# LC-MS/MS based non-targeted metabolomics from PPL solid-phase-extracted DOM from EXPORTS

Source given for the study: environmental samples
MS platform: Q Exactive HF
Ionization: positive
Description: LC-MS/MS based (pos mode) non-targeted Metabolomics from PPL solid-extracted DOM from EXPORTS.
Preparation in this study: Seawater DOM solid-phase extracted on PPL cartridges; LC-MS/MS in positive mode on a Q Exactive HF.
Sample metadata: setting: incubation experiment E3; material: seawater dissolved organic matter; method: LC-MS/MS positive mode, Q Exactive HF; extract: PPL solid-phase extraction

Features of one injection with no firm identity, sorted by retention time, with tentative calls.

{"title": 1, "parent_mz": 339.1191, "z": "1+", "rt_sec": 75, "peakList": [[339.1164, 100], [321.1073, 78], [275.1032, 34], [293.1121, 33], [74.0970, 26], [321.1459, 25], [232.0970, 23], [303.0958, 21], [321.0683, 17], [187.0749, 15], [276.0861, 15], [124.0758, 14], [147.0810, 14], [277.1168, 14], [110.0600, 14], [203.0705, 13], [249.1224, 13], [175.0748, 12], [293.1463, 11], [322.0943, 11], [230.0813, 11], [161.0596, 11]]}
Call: Losses from the precursor: NH3 to 322.0943, CH2O2 + H2O to 275.1032. Small ions: 124.0758 C7H10NO+, 110.0600 C6H8NO+, 74.0970 C4H12N+.

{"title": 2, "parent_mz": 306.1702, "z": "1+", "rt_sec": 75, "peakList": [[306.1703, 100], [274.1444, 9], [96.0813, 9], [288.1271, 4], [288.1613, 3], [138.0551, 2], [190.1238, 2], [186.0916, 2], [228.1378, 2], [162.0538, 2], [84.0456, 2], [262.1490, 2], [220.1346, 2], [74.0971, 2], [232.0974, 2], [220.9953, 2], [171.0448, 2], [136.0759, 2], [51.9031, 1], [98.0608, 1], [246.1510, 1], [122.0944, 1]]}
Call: Likely formula C17H23NO4 ([M+H]+, ion C17H24NO4+). Confidence 0.76.
Annotated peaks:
  74.0971 = C4H12N+
  84.0456 = C4H6NO+
  96.0813 = C6H10N+
  98.0608 = C5H8NO+
  136.0759 = C8H10NO+
  138.0551 = C7H8NO2+
  186.0916 = C12H12NO+
  190.1238 = C12H16NO+
  220.1346 = C13H18NO2+ loss of C4H6O2
  232.0974 = C13H14NO3+ loss of C4H10O
  274.1444 = C16H20NO3+ loss of CH4O
  288.1613 = C17H22NO3+ loss of H2O
  306.1703 = C17H24NO4+ (precursor)
Possible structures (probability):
  C=CCON=C(CCC)C1C(=O)CC(C)(C)C(C(=O)OC)C1=O as [M+H-H2O]+, p=9%
  COCCCCN1C(=O)C(C)(C)Cc2ccc(C(=O)O)cc21 as [M+H]+, p=4%
  COC(=O)CC1(CO)CCN(CCCc2ccccc2)C1=O as [M+H]+, p=3%
  none of these, p=84%

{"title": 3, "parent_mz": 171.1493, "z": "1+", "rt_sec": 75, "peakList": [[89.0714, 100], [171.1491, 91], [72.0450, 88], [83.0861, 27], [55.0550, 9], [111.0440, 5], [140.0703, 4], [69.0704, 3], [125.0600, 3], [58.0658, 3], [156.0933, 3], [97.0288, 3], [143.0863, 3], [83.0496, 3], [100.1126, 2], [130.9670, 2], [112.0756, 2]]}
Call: Likely formula C9H18N2O ([M+H]+, ion C9H19N2O+). Confidence 0.89.
Annotated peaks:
  55.0550 = C4H7+
  72.0450 = C3H6NO+ loss of C6H13N
  83.0861 = C6H11+ loss of C3H8N2O
  89.0714 = C3H9N2O+ loss of C6H10
  171.1491 = C9H19N2O+ (precursor)
Possible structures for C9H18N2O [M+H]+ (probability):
  3-Cyclohexyl-1,1-dimethylurea, CN(C)C(=O)NC1CCCCC1, p=14%
  none of these, p=86%
